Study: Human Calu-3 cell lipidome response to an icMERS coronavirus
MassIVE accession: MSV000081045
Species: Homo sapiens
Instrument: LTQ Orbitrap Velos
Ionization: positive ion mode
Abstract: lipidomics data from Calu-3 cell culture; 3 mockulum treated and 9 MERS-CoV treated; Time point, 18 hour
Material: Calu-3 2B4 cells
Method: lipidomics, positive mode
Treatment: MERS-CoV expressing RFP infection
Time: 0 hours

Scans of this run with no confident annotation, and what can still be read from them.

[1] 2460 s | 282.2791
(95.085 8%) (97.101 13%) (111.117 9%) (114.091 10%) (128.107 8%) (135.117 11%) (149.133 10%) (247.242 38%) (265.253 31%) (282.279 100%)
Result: A weak lead: FA 18:1 amide, C18H35NO, [M+H]+. Estimated probability 0.61.
Assigned peaks: 282.279 C18H36NO+ (precursor) | 265.253 C18H33O+ (NH3 lost) | 247.242 C18H31+ (H2O + NH3 lost) | 149.133 C11H17+ | 135.117 C10H15+ | 128.107 C7H14NO+ | 114.091 C6H12NO+ | 111.117 C8H15+ | 97.101 C7H13+ | 95.085 C7H11+

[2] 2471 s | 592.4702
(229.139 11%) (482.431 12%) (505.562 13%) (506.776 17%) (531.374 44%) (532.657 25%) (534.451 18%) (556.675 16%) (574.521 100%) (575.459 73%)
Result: Composition C32H67NO6P+; not identified further. A better scan would help confirm this. Some main peaks are unassigned, so the spectrum may be mixed.

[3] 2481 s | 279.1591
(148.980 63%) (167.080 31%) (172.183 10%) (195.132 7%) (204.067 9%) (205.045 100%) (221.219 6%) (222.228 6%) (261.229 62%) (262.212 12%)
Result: Composition C16H23O4+; not identified further. A better scan would help confirm this. Some main peaks are unassigned, so the spectrum may be mixed.

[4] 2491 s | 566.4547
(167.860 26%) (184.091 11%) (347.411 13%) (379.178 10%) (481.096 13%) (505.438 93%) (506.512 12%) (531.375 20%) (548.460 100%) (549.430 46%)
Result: Composition C30H65NO6P+; not identified further. A better scan would help confirm this.

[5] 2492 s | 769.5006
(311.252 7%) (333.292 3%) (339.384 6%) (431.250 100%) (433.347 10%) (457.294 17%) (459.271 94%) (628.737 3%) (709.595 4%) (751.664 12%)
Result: Best ion formula, uncertain: C40H75NaO10P+. This ion alone may not settle the call.

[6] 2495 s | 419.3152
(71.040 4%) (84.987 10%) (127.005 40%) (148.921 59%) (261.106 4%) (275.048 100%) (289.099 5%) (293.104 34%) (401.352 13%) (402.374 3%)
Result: Composition C26H43O4+; not identified further. A better scan would help confirm this. Some main peaks are unassigned, so the spectrum may be mixed.

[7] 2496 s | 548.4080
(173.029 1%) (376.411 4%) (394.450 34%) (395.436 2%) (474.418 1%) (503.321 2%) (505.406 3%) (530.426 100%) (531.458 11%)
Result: Best ion formula, uncertain: C29H59NO6P+. A better scan would help confirm this. Some main peaks are unassigned, so the spectrum may be mixed.

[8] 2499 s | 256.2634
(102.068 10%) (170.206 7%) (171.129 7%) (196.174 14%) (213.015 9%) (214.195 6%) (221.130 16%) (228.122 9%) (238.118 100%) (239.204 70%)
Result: Best ion formula, uncertain: C16H34NO+.

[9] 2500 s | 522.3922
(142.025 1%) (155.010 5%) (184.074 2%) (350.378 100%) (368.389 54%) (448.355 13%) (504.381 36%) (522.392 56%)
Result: A weak lead: LPE O-22:1, C27H56NO6P, [M+H]+. Estimated probability 0.91.
Assigned peaks: 522.392 C27H57NO6P+ (precursor) | 504.381 C27H55NO5P+ (H2O lost) | 448.355 C24H51NO4P+ (C3H6O2 lost) | 368.389 C24H50NO+ | 350.378 C24H48N+ | 155.010 C3H8O5P+

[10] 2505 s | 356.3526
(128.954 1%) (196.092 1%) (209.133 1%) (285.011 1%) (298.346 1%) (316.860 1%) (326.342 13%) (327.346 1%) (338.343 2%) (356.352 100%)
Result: Best ion formula, uncertain: C22H46NO2+. A better scan would help confirm this. Estimated probability 0.70.
Assigned peaks: 356.352 C22H46NO2+ (precursor) | 326.342 C21H44NO+ (CH2O lost) | 298.346 C20H44N+ (C2H2O2 lost)

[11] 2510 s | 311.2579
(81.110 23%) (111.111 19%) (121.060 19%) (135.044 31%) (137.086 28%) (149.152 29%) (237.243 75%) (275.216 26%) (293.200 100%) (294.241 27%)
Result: Best ion formula, uncertain: C19H35O3+.

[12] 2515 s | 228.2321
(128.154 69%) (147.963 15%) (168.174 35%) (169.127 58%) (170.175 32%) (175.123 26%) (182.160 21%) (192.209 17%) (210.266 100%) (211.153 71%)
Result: By mass alone: 168.174 C11H22N+. No formula scored well. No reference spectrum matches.

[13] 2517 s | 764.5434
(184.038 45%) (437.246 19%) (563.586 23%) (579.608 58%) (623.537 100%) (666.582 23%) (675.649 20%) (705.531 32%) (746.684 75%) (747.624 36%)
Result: Best ion formula, uncertain: C40H79NO10P+. A better scan would help confirm this.

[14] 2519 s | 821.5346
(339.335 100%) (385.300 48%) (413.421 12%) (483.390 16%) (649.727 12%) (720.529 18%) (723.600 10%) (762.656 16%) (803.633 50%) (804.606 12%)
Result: Best ion formula, uncertain: C46H78O10P+. A better scan would help confirm this. Some main peaks are unassigned, so the spectrum may be mixed.

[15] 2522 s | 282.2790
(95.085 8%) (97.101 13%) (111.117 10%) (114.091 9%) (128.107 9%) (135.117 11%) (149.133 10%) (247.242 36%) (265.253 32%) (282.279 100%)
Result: A weak lead: FA 18:1 amide, C18H35NO, [M+H]+. Estimated probability 0.61.
Assigned peaks: 282.279 C18H36NO+ (precursor) | 265.253 C18H33O+ (NH3 lost) | 247.242 C18H31+ (H2O + NH3 lost) | 149.133 C11H17+ | 135.117 C10H15+ | 128.107 C7H14NO+ | 114.091 C6H12NO+ | 111.117 C8H15+ | 97.101 C7H13+ | 95.085 C7H11+

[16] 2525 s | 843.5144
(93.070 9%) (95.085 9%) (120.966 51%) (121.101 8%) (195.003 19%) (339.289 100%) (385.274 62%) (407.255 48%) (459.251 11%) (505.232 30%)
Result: Best ion formula, uncertain: C46H77NaO10P+.
Assigned peaks: 505.232 C25H39NaO7P+ | 385.274 C25H37O3+ | 339.289 C21H39O3+ | 195.003 C3H9NaO6P+ | 121.101 C9H13+ | 95.085 C7H11+ | 93.070 C7H9+

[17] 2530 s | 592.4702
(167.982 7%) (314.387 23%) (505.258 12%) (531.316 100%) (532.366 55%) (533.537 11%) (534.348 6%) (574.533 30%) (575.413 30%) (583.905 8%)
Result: Composition C32H67NO6P+; not identified further. A better scan would help confirm this. Some main peaks are unassigned, so the spectrum may be mixed.

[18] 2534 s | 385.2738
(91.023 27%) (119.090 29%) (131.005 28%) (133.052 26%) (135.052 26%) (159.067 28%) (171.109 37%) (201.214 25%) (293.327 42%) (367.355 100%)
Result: Composition C25H37O3+; not identified further. A better scan would help confirm this. Some main peaks are unassigned, so the spectrum may be mixed.

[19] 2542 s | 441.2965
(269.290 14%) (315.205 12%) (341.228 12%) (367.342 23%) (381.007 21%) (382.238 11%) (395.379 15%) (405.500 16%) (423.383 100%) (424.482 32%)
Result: Best ion formula, uncertain: C26H42NaO4+. A better scan would help confirm this.

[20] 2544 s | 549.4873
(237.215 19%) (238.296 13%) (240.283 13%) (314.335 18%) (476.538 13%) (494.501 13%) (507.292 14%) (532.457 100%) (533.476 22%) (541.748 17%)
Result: Composition C35H65O4+; not identified further. A better scan would help confirm this. Some main peaks are unassigned, so the spectrum may be mixed.

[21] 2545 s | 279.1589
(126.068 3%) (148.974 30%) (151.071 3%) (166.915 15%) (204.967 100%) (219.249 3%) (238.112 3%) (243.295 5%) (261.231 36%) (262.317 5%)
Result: Best ion formula, uncertain: C16H23O4+. Some main peaks are unassigned, so the spectrum may be mixed.

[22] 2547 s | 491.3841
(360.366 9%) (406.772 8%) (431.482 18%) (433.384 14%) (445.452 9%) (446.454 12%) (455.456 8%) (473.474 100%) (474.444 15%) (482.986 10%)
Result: Best ion formula, uncertain: C29H51N2O4+. A better scan would help confirm this. Some main peaks are unassigned, so the spectrum may be mixed.

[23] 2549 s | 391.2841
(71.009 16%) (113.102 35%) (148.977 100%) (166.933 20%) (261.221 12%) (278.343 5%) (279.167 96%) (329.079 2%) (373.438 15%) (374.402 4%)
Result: Best ion formula, uncertain: C24H39O4+. A better scan would help confirm this. Some main peaks are unassigned, so the spectrum may be mixed.

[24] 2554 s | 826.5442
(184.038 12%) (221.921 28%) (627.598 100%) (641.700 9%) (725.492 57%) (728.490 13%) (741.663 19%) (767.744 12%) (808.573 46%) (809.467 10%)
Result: Best ion formula, uncertain: C41H81NO13P+. This ion alone may not settle the call.

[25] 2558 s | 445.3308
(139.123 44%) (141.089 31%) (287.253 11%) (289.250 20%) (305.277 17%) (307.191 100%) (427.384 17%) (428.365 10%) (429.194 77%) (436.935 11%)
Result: Best ion formula, uncertain: C28H45O4+. Some main peaks are unassigned, so the spectrum may be mixed.

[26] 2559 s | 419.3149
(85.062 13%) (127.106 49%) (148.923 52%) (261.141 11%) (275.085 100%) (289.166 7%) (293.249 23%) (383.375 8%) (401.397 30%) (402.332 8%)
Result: Composition C26H43O4+; not identified further. A better scan would help confirm this. Some main peaks are unassigned, so the spectrum may be mixed.

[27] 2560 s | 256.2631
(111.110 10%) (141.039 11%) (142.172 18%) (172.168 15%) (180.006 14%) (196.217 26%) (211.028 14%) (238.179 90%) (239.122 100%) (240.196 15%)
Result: Best ion formula, uncertain: C16H34NO+.

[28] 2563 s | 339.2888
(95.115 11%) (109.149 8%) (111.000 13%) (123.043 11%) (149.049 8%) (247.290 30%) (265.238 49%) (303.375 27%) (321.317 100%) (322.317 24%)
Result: Composition C21H39O3+; not identified further. A better scan would help confirm this. Some main peaks are unassigned, so the spectrum may be mixed.

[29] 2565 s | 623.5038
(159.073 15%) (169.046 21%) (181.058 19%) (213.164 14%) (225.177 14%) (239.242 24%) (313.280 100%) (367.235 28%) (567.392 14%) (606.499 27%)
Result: Composition C41H67O4+; not identified further. A better scan would help confirm this. Some main peaks are unassigned, so the spectrum may be mixed.

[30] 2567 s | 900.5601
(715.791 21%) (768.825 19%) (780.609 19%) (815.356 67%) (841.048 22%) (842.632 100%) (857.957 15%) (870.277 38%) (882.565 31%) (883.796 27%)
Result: Best ion formula, uncertain: C47H83NO13P+. This ion alone may not settle the call. Some main peaks are unassigned, so the spectrum may be mixed.

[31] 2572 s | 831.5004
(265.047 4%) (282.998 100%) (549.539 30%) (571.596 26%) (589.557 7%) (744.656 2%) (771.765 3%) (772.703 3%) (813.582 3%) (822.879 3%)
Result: Lipid PI 32:1 (C41H77O13P, [M+Na]+); chains and positions are not fixed. A better scan would help confirm this. Estimated probability 0.90.
Assigned peaks: 589.557 C39H73O3+

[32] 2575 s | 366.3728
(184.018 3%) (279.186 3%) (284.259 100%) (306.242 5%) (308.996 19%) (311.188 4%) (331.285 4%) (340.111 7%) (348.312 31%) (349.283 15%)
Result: Composition C24H48NO+; not identified further. A better scan would help confirm this.

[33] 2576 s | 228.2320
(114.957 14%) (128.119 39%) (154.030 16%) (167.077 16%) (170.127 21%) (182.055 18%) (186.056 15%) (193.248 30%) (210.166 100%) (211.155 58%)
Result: No formula scored well. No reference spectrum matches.

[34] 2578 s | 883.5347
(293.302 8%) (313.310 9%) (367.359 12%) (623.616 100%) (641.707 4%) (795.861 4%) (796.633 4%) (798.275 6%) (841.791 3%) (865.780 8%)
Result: Best ion formula, uncertain: C47H80O13P+. A better scan would help confirm this.
